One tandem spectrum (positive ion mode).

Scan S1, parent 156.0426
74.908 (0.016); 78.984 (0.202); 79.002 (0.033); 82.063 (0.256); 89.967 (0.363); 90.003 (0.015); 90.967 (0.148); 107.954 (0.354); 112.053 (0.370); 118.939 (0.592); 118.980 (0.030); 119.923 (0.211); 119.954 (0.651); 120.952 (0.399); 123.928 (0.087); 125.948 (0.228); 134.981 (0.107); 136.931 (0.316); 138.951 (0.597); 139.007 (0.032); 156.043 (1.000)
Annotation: Ion formula probably C5H11KNO2+. Another ion of the same compound would help confirm this. Much of the strong signal is not assigned to this ion. RT 1490 s.

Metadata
Instrument: 6545 Q-TOF LC/MS
Run type: blank
Data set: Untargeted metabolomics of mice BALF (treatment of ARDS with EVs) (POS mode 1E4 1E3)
